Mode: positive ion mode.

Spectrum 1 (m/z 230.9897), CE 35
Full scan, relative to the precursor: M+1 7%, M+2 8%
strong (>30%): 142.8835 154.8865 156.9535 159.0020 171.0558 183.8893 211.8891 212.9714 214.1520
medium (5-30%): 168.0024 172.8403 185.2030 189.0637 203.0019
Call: Best ion formula, uncertain: C6H8KO7+. This ion alone may not settle the call. Much of the strong signal is not assigned to this ion. It comes off at 15.4 min.

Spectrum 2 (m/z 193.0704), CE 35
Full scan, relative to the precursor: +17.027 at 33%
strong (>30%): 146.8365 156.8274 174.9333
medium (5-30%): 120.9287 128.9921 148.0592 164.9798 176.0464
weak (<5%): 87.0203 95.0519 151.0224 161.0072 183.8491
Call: Best ion formula, uncertain: C7H13O6+. This scan alone may not settle the call. Much of the strong signal is not assigned to this ion. It comes off at 14.9 min.

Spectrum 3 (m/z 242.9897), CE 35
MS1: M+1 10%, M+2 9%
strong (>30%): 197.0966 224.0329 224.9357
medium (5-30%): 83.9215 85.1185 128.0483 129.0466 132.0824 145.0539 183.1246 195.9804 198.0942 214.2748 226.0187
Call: Best ion formula, uncertain: C7H8KO7+. This ion alone may not settle the call. Much of the strong signal is not assigned to this ion. It comes off at 14.6 min.

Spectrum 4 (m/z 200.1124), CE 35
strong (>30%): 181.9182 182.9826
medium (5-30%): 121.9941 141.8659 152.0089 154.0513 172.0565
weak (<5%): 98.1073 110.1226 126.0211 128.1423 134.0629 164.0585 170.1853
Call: Best ion formula, uncertain: C6H18NO6+. This ion alone may not settle the call. Much of the strong signal is not assigned to this ion. The spectrum may be mixed. It comes off at 15.3 min.

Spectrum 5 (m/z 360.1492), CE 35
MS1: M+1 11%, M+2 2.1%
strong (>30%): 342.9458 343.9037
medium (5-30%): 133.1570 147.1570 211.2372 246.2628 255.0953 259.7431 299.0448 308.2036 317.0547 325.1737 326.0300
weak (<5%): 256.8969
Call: Composition C12H26NO11+; not identified further. This scan alone may not settle the call. Much of the strong signal is not assigned to this ion. It comes off at 15.4 min.

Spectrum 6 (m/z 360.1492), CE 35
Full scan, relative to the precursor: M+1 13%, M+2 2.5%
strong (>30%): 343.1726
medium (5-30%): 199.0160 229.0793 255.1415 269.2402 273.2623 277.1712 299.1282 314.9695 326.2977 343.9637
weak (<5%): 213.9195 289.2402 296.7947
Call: Composition C12H26NO11+; not identified further. This scan alone may not settle the call. Much of the strong signal is not assigned to this ion. It comes off at 15.3 min.

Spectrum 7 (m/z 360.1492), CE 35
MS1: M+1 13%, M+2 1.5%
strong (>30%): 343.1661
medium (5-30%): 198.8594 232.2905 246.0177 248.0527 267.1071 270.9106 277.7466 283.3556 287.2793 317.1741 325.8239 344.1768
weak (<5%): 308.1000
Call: Best ion formula, uncertain: C12H26NO11+. This scan alone may not settle the call. Much of the strong signal is not assigned to this ion. It comes off at 15.4 min.

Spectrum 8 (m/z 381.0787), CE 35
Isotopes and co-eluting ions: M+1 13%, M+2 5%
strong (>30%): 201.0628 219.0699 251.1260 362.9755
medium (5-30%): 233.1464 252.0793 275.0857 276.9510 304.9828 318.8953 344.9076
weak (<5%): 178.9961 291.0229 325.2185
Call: Best ion formula, uncertain: C12H22KO11+. This ion alone may not settle the call. Much of the strong signal is not assigned to this ion. It comes off at 15.4 min.

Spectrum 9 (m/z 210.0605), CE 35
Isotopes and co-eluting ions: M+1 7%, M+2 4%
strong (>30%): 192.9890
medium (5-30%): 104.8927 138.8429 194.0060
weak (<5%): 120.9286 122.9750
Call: Composition C6H12NO7+; not identified further. This scan alone may not settle the call. Much of the strong signal is not assigned to this ion. It comes off at 15.3 min.

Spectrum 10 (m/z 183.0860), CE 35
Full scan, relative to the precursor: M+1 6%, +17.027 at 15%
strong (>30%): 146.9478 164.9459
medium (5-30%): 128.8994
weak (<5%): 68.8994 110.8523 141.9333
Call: Best ion formula, uncertain: C6H15O6+. Much of the strong signal is not assigned to this ion. It comes off at 15.4 min.

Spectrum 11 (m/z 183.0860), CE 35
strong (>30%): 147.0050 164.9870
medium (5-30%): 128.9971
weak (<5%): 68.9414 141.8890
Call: Best ion formula, uncertain: C6H15O6+. Much of the strong signal is not assigned to this ion. The spectrum may be mixed. It comes off at 15.4 min.

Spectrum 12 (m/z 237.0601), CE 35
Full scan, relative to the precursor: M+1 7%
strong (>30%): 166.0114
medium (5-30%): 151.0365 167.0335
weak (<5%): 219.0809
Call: Candidate ion formulas, none certain: C8H13O8+ 0.75. The first would be C8H12O8 as [M+H]+. It comes off at 14.6 min.

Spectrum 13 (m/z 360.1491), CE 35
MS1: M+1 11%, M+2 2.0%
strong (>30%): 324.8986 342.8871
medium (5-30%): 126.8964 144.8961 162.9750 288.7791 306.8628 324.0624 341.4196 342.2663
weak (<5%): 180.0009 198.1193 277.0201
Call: Composition C12H26NO11+; not identified further. This scan alone may not settle the call. Much of the strong signal is not assigned to this ion. It comes off at 15.4 min.

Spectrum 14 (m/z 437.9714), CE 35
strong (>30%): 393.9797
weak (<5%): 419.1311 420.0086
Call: Reads as inorganic or metal-containing ion. It comes off at 15.4 min.

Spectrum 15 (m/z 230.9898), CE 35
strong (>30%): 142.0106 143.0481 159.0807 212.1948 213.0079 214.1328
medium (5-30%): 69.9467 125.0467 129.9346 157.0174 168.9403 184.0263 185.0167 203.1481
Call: Best ion formula, uncertain: C6H8KO7+. This ion alone may not settle the call. Much of the strong signal is not assigned to this ion. It comes off at 15.0 min.

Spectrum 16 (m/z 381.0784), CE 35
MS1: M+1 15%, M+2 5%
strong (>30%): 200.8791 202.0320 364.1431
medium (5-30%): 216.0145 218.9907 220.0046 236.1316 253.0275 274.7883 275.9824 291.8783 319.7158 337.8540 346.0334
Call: Best ion formula, uncertain: C12H22KO11+. This ion alone may not settle the call. Much of the strong signal is not assigned to this ion. It comes off at 15.4 min.

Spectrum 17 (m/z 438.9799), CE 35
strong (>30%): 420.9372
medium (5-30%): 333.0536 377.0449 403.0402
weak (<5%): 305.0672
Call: Reads as inorganic or metal-containing ion. This scan alone may not settle the call. It comes off at 15.2 min.

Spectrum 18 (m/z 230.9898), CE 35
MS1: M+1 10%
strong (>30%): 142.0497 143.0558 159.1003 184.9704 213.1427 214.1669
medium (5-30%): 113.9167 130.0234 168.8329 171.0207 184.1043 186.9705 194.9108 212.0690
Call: Best ion formula, uncertain: C6H8KO7+. This ion alone may not settle the call. Much of the strong signal is not assigned to this ion. It comes off at 15.0 min.

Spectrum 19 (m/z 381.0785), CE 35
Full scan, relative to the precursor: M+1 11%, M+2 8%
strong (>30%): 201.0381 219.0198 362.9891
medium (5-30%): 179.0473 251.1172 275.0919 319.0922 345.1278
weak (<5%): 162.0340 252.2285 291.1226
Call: Best ion formula, uncertain: C12H22KO11+. This ion alone may not settle the call. Much of the strong signal is not assigned to this ion. It comes off at 15.4 min.

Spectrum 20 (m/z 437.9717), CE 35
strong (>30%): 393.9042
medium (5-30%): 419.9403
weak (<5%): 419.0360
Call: Reads as inorganic or metal-containing ion. It comes off at 15.4 min.

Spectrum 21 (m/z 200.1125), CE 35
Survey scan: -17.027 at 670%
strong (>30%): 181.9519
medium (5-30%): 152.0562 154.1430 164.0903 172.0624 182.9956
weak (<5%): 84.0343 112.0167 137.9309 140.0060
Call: Best ion formula, uncertain: C6H18NO6+. This ion alone may not settle the call. Much of the strong signal is not assigned to this ion. It comes off at 15.2 min.

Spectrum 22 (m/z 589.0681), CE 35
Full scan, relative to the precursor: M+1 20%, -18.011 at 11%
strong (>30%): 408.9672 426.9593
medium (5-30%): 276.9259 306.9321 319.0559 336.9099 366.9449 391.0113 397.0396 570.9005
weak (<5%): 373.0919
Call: Reads as inorganic or metal-containing ion. It comes off at 15.0 min.

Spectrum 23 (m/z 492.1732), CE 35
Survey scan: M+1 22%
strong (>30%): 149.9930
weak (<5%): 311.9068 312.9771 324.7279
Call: Candidate ion formulas, none certain: C24H27N3NaO7+ 0.18. It comes off at 14.8 min.

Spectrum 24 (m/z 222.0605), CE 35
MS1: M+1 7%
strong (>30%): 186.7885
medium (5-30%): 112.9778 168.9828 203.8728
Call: Best ion formula, uncertain: C7H12NO7+. This scan alone may not settle the call. Much of the strong signal is not assigned to this ion. It comes off at 14.6 min.

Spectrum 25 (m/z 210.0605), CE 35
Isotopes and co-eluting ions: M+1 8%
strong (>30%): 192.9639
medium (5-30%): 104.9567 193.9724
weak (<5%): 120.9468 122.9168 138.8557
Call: Composition C6H12NO7+; not identified further. This scan alone may not settle the call. Much of the strong signal is not assigned to this ion. It comes off at 15.2 min.

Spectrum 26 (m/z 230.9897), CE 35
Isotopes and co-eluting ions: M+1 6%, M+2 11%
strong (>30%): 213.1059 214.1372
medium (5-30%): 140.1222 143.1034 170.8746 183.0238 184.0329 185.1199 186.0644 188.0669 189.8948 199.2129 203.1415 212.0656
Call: Best ion formula, uncertain: C6H8KO7+. This ion alone may not settle the call. Much of the strong signal is not assigned to this ion. It comes off at 15.4 min.

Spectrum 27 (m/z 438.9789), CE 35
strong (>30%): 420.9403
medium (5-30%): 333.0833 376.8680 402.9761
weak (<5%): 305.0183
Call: Reads as inorganic or metal-containing ion. This scan alone may not settle the call. It comes off at 15.2 min.

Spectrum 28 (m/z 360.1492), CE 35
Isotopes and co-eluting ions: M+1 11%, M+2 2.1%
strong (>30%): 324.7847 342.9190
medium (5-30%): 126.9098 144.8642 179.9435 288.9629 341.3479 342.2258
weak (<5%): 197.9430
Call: Composition C12H26NO11+; not identified further. This scan alone may not settle the call. Much of the strong signal is not assigned to this ion. It comes off at 15.4 min.

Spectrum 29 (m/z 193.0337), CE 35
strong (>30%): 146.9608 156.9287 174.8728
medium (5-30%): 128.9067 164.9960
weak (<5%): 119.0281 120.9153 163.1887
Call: Reads as inorganic or metal-containing ion. The spectrum may be mixed. It comes off at 15.3 min.

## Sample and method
Listed for the study as a whole: Petroselinum crispum, blank sample
MS platform: LTQ-FT (Thermo Fisher Scientific)
This injection: treatment: greenhouse grown; cultivar: Paramount; tissue: shoot; organism: Petroselinum crispum
Title: LC-MS analysis of parsley
Repository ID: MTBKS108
